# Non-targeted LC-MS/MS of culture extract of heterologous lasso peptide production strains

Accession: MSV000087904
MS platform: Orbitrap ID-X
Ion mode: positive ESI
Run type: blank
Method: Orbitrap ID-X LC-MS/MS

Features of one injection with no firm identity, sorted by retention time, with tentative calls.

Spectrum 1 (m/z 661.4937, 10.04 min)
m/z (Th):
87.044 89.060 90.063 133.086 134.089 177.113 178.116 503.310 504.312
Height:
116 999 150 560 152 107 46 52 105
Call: Ion C32H70NO12+, likely [M+NH4]+ of C32H66O12; structure open. What was isolated is the M+1 isotope of that ion.

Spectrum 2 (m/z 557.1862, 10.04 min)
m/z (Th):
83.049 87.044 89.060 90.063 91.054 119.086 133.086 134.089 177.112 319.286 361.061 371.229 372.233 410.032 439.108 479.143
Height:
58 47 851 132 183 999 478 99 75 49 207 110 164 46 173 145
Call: Low-mass fragments fit 119.086 C9H11+, 91.054 C7H7+, 89.060 C4H9O2+, 83.049 C5H7O+. Often a marker: 91.054 (benzyl or tropylium), 89.060 (polyethylene glycol unit); isomers are possible. Tentative formulas, best first: C19H34N4O13P+, score 0.11. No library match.

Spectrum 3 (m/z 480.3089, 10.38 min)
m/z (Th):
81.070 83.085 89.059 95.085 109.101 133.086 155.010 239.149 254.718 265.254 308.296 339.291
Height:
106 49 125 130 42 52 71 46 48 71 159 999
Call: The ion is C23H47NO7P+. This scan alone may not settle the call.

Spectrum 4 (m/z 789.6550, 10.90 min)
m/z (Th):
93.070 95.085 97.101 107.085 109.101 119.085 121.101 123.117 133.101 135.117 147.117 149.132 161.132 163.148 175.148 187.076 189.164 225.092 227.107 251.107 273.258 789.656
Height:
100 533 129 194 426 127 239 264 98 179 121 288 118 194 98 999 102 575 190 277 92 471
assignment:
[C7H9+] [C7H11+] [C7H13+] [C8H11+] [C8H13+] [C9H11+] [C9H13+] [C9H15+] - [C10H15+] [C11H15+] [C11H17+] [C12H17+] [C12H19+] [C13H19+] [C12H11O2+] [C14H21+] [C15H13O2+] [C15H15O2+] - [C20H33+] [C56H85O2+ (precursor)]
Call: [M+H]+ of C56H84O2; a weak lead is CC(C)=CCCC(C)=CCCC(C)=CCCC(C)=CCCC(C)=CCCC(C)=CCCC(C)CCCC(C)CCCC(C)=CCC1=C(C)C(=O)c2ccccc2C1=O or something close to it.

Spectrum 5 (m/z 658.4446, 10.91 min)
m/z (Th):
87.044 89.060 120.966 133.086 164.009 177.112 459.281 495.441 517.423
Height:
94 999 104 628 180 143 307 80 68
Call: Low-mass fragments fit 89.060 C4H9O2+, 87.044 C4H7O2+. Often a marker: 89.060 (polyethylene glycol unit); isomers are possible. Tentative formulas, best first: C33H66NNaO8P+, score 0.14. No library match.

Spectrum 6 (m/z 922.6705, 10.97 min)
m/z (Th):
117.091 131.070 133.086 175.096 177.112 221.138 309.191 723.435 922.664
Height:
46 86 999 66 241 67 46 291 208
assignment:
[C6H13O2+] [C6H11O3+] - [C8H15O4+] - [C10H21O5+] [C14H29O7+] [C32H67O17+] [C45H96NO17+ (precursor)]
Call: Ion formula probably C45H96NO17+.
Ranked candidates for C45H92O17 [M+NH4]+: CCCCCCCCCCCCCOCCOCCOCCOCCOCCOCCOCCOCCOCCOCCOCCOCCOCCOCCOCCOCCO: 0.32 | not listed: 0.68

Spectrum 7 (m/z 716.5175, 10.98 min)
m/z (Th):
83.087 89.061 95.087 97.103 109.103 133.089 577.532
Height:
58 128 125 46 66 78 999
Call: The ion is C35H74NO13+. This scan alone may not settle the call.

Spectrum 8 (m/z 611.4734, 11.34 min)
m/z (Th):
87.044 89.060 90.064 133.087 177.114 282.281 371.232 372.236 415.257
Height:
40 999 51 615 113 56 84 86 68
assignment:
[C4H7O2+] [C4H9O2+] - - - - - - -
Call: Ion formula probably C32H67O10+. This ion alone may not settle the call.

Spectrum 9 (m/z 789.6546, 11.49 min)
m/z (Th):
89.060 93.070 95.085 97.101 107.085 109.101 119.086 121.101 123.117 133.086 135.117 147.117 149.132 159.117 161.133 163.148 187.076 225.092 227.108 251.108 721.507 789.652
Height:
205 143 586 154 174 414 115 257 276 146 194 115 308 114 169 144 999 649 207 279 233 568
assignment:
- [C7H9+] [C7H11+] [C7H13+] [C8H11+] [C8H13+] [C9H11+] [C9H13+] [C9H15+] - [C10H15+] [C11H15+] [C11H17+] [C12H15+] [C12H17+] [C12H19+] [C12H11O2+] - - - - [C56H85O2+ (precursor)]
Call: [M+H]+ of C56H84O2; a weak lead is CC(C)=CCCC(C)=CCCC(C)=CCCC(C)=CCCC(C)=CCCC(C)=CCCC(C)CCCC(C)CCCC(C)=CCC1=C(C)C(=O)c2ccccc2C1=O or something close to it.

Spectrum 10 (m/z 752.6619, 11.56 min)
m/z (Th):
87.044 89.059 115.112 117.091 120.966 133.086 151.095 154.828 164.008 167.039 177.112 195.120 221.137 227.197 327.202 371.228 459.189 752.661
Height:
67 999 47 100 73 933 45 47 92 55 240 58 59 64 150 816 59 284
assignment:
[C4H7O2+] - [C7H15O+] [C6H13O2+] - - - - - - - - - - [C14H31O8+] - - [C42H90NO9+ (precursor)]
Call: Ion formula probably C42H90NO9+.
Ranked candidates for C42H86O9 [M+NH4]+: CCCCCCCCCCCCCCCCCCCCCCCCCCOCCOCCOCCOCCOCCOCCOCCOCCO (in silico): 0.19 | not listed: 0.81

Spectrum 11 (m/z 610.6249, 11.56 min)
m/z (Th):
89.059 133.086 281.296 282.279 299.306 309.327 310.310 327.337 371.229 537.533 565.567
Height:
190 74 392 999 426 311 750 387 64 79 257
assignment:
- - [C18H37N2+] [C18H36NO+] [C18H39N2O+] [C20H41N2+] [C20H40NO+] [C20H43N2O+] - - [C36H73N2O2+ (C2H7N lost)]
Call: Ion formula probably C38H80N3O2+. This ion alone may not settle the call.

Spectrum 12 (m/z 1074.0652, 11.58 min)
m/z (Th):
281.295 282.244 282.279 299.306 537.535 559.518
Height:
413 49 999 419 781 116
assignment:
[C18H37N2+] - [C18H36NO+] [C18H39N2O+] - -
Call: Ion formula probably C68H137N4O4+.

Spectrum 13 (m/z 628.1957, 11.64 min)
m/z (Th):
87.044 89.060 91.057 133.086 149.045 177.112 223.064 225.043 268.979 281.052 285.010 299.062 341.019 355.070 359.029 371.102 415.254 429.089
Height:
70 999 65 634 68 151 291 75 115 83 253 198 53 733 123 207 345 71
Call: Likely siloxane background ion. This scan alone may not settle the call.

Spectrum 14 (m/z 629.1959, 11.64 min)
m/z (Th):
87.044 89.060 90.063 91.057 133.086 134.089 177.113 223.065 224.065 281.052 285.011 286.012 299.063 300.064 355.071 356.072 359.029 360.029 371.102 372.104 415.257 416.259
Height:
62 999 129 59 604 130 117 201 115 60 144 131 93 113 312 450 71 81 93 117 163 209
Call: Low-mass fragments fit 89.060 C4H9O2+, 87.044 C4H7O2+. Often a marker: 89.060 (polyethylene glycol unit); isomers are possible. No formula scored well. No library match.

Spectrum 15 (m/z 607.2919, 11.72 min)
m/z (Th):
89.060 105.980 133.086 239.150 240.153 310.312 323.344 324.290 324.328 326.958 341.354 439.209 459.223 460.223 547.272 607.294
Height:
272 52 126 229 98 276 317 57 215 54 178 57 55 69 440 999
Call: Ion formula probably C36H39N4O5+. This scan alone may not settle the call.

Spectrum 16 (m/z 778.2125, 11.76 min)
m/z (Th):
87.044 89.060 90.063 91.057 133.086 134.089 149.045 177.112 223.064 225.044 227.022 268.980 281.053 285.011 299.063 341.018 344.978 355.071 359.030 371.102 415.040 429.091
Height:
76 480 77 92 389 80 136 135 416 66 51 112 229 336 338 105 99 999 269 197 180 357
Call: Low-mass fragments fit 149.045 C6H5N4O+, 89.060 C4H9O2+, 87.044 C4H7O2+. Often a marker: 89.060 (polyethylene glycol unit); isomers are possible. No formula scored well. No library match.

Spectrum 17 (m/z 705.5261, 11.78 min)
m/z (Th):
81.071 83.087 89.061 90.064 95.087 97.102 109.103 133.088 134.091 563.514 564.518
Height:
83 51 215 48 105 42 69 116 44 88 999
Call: Ion formula probably C38H75NO8P+. What was isolated is the M+1 isotope of that ion.

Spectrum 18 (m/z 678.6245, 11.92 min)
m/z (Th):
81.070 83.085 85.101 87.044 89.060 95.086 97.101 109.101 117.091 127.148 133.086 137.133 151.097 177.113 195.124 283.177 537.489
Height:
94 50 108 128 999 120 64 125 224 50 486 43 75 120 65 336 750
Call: Low-mass fragments fit 151.097 C7H11N4+, 127.148 C9H19+, 117.091 C6H13O2+, 109.101 C8H13+, 97.101 C7H13+, 95.086 C7H11+, 89.060 C4H9O2+, 87.044 C4H7O2+, 85.101 C6H13+, 83.085 C6H11+, 81.070 C6H9+. Often a marker: 89.060 (polyethylene glycol unit); isomers are possible. No formula scored well. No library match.

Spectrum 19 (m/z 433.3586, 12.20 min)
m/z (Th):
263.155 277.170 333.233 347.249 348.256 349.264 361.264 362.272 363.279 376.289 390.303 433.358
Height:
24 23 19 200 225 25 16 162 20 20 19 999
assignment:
[C18H19N2+] [C19H21N2+] [C23H29N2+] [C24H31N2+ (C6H14 lost)] [C24H32N2+•] [C24H33N2+ (C6H12 lost)] [C25H33N2+ (C5H12 lost)] [C25H34N2+•] [C25H35N2+ (C5H10 lost)] - - [C30H45N2+ (precursor)]
Call: Ion formula probably C30H45N2+.
Ranked candidates for C30H44N2 [M+H]+: 1,2,3-trihexylphenazine, CCCCCCc1cc2nc3ccccc3nc2c(CCCCCC)c1CCCCCC: 0.04 | 2,3,4-trihexyl-1,10-phenanthroline, CCCCCCc1nc2c(ccc3cccnc32)c(CCCCCC)c1CCCCCC: 0.03 | 2,3,4,7,8,9-hexapropyl-1,10-phenanthroline, CCCc1nc2c(ccc3c(CCC)c(CCC)c(CCC)nc32)c(CCC)c1CCC: 0.03 | not listed: 0.90

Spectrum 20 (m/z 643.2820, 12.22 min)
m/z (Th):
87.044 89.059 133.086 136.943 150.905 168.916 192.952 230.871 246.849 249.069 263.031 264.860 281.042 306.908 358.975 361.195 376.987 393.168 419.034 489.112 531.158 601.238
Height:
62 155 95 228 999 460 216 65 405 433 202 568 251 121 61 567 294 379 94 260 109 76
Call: Low-mass fragments fit 89.059 C4H9O2+, 87.044 C4H7O2+. Often a marker: 89.059 (polyethylene glycol unit); isomers are possible. No formula scored well. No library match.

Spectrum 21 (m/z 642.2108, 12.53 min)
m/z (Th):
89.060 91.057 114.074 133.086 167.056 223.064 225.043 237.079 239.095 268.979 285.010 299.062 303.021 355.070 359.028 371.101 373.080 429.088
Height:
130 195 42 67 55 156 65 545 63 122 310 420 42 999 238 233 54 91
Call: Likely siloxane background ion.

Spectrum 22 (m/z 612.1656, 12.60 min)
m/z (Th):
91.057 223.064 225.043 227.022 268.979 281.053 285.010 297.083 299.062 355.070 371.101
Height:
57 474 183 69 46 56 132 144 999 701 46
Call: Likely siloxane background ion.
